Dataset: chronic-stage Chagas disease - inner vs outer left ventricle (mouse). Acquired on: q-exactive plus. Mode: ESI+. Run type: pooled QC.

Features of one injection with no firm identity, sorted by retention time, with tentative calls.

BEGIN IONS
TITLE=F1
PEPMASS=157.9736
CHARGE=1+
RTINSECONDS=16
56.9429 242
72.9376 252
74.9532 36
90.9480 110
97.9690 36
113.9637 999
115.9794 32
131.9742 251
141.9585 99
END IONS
Likely inorganic or metal-containing ion.

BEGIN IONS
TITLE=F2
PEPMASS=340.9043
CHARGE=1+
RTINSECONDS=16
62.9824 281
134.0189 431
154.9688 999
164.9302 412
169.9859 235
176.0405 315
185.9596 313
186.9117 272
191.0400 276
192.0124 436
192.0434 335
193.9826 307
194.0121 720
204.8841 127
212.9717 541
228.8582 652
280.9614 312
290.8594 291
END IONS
Likely inorganic or metal-containing ion.

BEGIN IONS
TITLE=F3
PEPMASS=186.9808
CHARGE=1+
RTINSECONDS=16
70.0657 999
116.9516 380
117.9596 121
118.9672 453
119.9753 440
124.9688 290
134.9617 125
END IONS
Likely inorganic or metal-containing ion. This scan alone may not settle the call.

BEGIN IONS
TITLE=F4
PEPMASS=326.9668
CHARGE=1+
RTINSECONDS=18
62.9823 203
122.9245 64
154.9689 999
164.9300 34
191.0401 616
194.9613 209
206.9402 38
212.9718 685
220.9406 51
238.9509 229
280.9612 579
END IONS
Likely inorganic or metal-containing ion.

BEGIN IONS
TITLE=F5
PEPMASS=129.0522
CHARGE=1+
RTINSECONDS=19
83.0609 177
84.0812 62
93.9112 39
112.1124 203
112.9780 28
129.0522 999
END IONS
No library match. Formula: undetermined. Small ions: 83.0609 C4H7N2+.

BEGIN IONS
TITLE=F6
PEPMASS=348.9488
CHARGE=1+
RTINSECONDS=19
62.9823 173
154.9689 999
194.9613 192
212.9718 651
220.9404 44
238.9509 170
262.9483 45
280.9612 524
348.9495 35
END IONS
Likely inorganic or metal-containing ion.

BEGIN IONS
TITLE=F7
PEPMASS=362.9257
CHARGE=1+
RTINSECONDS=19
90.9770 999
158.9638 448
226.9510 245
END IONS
Likely inorganic or metal-containing ion.

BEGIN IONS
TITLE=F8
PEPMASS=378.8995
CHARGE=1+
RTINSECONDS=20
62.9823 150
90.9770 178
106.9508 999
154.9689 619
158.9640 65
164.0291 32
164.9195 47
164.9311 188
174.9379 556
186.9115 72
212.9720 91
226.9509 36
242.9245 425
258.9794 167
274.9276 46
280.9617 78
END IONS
Likely inorganic or metal-containing ion.

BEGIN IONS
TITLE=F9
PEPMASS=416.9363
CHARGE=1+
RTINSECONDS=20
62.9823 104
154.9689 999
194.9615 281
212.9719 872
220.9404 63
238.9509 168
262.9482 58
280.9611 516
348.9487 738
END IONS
Likely inorganic or metal-containing ion.

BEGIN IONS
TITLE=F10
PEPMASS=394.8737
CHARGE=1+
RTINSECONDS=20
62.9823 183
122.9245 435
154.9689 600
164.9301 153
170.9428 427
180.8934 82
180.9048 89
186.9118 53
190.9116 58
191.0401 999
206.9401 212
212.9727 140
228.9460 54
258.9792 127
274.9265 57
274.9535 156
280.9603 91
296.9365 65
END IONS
Likely inorganic or metal-containing ion.

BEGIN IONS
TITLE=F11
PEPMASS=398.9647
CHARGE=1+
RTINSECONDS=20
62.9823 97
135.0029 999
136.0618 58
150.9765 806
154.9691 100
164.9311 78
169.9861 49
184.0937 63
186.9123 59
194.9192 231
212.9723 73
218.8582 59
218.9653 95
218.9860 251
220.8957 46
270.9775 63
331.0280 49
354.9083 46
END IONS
Likely inorganic or metal-containing ion.

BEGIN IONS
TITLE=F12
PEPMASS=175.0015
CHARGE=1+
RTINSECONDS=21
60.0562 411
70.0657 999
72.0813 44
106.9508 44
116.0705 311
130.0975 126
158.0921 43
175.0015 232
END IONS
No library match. Formula: undetermined.

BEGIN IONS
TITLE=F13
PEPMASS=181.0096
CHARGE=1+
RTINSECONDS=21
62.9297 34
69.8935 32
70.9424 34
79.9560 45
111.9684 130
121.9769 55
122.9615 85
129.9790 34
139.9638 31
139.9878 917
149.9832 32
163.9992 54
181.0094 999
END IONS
Likely inorganic or metal-containing ion.

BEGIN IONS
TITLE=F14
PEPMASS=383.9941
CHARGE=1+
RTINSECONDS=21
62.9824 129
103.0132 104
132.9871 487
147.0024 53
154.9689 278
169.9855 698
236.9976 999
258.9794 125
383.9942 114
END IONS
Likely inorganic or metal-containing ion.

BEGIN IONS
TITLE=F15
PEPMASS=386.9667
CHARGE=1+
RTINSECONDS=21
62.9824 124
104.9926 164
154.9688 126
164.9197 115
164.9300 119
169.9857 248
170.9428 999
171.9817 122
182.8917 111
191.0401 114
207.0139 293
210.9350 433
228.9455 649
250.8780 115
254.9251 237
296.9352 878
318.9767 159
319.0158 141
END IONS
Likely inorganic or metal-containing ion.

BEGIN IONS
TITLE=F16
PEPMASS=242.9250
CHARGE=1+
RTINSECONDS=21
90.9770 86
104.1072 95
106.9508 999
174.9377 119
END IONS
Likely inorganic or metal-containing ion.

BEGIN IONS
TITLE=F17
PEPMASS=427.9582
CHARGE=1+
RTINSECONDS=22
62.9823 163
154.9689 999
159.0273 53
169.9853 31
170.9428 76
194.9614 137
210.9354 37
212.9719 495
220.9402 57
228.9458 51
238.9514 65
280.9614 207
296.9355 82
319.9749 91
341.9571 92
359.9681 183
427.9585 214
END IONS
Likely inorganic or metal-containing ion.

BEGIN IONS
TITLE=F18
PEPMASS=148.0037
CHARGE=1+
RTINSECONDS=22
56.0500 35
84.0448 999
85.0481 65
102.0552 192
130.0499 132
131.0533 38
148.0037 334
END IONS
The ion is C2H7NNaO3S+. Another ion of the same compound would help confirm this. Some main peaks are unassigned, so the spectrum may be mixed.

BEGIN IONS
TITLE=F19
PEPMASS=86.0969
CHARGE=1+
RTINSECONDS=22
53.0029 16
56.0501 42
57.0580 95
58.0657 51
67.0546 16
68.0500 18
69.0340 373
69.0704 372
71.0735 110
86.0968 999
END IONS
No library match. Formula: undetermined. Precursor loses NH3 to 69.0704, C2H4 to 58.0657. Small ions: 69.0704 C5H9+, 58.0657 C3H8N+, 56.0501 C3H6N+.

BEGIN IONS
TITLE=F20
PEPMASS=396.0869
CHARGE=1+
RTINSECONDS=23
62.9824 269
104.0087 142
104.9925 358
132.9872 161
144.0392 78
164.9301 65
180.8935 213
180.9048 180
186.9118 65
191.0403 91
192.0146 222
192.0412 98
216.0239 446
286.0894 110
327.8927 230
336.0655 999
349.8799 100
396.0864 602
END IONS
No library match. Formula: undetermined. Precursor loses C6H12O6 to 216.0239.

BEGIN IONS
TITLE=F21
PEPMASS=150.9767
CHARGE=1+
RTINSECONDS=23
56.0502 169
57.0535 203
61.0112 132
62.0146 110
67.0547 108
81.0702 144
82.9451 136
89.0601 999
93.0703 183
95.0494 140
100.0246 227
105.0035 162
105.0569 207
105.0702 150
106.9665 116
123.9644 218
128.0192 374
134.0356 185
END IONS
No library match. Formula: undetermined.

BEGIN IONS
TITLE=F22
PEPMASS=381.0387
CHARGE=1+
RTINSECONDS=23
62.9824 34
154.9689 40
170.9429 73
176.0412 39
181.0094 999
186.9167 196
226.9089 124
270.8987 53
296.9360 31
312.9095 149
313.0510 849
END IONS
Likely inorganic or metal-containing ion.

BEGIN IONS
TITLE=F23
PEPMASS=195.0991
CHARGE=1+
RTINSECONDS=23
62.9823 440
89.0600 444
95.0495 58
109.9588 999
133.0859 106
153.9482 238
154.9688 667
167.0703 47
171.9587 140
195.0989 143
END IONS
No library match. Formula: undetermined. Small ions: 89.0600 C4H9O2+. Commonly read as 89.0600 (polyethylene glycol unit), though other structures fit.

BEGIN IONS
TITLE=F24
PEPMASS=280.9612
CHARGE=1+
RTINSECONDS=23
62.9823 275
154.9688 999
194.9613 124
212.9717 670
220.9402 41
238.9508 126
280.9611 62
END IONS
Likely inorganic or metal-containing ion.

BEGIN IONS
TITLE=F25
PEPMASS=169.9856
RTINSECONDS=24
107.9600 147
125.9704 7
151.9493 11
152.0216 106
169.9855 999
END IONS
Likely inorganic or metal-containing ion.
